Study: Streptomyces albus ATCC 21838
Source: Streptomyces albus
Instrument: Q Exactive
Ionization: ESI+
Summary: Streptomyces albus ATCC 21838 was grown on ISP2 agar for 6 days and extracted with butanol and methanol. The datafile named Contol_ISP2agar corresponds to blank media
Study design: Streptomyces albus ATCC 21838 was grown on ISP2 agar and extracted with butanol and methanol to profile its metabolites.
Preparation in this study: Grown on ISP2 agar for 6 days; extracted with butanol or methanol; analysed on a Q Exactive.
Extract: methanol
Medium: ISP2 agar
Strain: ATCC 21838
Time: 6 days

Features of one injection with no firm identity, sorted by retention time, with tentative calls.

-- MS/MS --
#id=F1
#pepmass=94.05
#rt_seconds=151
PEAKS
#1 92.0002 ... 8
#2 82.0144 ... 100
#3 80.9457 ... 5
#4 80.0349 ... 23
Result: Likely magnesium adduct ion: MgC4H8N+. (p = 0.63)

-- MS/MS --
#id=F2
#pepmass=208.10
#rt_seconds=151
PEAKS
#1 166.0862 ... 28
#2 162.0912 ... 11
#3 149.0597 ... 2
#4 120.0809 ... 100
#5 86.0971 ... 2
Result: Formula: undetermined. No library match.

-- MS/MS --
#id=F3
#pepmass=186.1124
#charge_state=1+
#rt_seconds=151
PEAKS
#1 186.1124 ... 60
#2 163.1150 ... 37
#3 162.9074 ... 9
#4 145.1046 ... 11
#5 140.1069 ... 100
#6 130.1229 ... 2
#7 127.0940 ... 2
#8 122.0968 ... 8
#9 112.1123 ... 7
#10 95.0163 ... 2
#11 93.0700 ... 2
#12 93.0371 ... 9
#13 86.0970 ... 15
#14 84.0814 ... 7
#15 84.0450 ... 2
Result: Low-mass fragments fit 122.0968 C8H12N+, 112.1123 C7H14N+, 86.0970 C5H12N+, 84.0814 C5H10N+. Formula: undetermined. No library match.

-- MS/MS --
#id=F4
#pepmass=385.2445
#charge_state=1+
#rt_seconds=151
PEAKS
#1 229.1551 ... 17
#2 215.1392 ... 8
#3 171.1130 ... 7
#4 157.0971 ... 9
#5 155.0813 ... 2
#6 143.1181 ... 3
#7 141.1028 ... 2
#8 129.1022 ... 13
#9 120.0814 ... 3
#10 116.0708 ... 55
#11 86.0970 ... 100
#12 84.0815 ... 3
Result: Low-mass fragments fit 171.1130 C8H15N2O2+, 116.0708 C5H10NO2+, 86.0970 C5H12N+. Formula: undetermined. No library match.

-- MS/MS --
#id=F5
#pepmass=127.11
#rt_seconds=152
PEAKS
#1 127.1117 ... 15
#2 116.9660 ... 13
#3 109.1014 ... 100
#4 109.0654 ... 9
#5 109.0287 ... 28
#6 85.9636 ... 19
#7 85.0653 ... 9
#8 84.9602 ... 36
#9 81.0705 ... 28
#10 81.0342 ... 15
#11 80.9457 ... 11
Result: Low-mass fragments fit 109.1014 C8H13+, 81.0705 C6H9+. Formula: undetermined. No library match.

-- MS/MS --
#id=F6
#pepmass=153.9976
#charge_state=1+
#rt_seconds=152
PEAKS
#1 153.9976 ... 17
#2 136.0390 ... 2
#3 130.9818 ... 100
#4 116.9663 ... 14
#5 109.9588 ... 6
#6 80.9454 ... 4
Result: Reads as inorganic or metal-containing ion. (p = 0.80)

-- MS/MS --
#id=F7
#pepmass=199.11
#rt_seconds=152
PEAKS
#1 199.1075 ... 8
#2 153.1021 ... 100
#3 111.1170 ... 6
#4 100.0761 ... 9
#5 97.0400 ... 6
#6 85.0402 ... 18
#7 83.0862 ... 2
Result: Low-mass fragments fit 111.1170 C8H15+, 100.0761 C5H10NO+, 97.0400 C4H5N2O+, 85.0402 C3H5N2O+. Formula: undetermined. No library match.

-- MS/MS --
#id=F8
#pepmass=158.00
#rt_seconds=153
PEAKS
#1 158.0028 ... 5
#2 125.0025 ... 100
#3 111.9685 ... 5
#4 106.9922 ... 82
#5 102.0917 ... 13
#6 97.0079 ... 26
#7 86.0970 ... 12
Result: Formula: undetermined. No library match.

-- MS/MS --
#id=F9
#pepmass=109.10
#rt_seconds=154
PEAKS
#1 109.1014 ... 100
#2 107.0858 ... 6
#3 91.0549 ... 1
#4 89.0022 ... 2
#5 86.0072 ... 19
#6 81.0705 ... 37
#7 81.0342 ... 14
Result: Low-mass fragments fit 107.0858 C8H11+, 81.0705 C6H9+. Formula: undetermined. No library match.

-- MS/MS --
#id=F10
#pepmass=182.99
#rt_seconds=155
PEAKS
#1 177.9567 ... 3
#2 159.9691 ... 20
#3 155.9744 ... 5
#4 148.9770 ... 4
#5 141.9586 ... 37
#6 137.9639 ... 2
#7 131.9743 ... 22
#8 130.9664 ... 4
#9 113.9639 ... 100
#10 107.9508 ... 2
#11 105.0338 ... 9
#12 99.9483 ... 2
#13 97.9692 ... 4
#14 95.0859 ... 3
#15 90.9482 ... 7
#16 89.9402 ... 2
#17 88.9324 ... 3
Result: Reads as inorganic or metal-containing ion. (p = 0.80)

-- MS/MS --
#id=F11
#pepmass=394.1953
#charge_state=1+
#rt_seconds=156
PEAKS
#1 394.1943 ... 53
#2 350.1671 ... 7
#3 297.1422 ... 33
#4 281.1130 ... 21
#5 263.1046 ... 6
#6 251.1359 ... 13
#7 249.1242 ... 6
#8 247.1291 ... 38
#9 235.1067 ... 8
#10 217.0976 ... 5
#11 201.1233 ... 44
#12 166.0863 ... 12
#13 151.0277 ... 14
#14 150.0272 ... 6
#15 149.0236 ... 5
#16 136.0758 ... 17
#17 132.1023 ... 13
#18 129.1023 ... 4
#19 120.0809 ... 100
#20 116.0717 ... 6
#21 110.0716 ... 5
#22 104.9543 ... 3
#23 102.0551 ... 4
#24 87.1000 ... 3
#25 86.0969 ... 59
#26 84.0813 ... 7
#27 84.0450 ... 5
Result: Low-mass fragments fit 136.0758 C8H10NO+, 132.1023 C6H14NO2+, 120.0809 C8H10N+, 86.0969 C5H12N+, 84.0813 C5H10N+. Formula: undetermined. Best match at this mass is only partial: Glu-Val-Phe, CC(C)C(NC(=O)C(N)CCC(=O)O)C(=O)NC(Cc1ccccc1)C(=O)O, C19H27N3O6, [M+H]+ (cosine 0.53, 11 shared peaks).

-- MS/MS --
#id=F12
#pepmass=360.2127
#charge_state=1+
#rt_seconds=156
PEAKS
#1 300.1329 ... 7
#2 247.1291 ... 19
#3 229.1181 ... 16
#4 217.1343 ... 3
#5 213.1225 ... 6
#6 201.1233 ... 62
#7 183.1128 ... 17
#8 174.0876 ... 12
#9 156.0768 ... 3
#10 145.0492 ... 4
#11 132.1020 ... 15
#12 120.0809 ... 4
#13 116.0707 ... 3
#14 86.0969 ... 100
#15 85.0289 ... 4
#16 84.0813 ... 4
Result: Low-mass fragments fit 86.0969 C5H12N+. Formula: undetermined. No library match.

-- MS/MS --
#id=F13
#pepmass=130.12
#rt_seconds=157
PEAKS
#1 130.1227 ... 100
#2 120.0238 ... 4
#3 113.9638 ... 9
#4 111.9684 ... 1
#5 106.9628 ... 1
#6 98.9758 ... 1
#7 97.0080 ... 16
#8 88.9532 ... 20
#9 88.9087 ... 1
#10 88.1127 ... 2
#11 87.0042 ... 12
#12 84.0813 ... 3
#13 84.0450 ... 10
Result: Low-mass fragments fit 88.1127 C5H14N+, 84.0813 C5H10N+. Formula: undetermined. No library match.

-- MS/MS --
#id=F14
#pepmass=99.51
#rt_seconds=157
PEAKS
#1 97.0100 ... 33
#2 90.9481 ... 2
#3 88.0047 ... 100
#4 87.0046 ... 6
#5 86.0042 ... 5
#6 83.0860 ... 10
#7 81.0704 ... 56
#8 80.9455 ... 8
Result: Formula: undetermined. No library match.

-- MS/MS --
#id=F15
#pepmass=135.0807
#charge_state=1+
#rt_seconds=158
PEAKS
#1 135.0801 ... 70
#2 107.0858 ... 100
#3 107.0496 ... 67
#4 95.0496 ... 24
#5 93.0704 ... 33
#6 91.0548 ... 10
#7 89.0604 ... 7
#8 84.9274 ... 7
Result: Low-mass fragments fit 107.0858 C8H11+, 107.0496 C7H7O+, 95.0496 C6H7O+, 93.0704 C7H9+, 91.0548 C7H7+. Formula: undetermined. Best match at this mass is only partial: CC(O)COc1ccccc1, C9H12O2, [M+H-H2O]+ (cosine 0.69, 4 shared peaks).

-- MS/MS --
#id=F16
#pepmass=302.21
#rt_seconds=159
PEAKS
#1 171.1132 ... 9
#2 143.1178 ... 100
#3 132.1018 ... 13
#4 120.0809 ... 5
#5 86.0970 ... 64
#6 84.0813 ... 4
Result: Low-mass fragments fit 120.0809 C8H10N+, 86.0970 C5H12N+. Formula: undetermined. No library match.
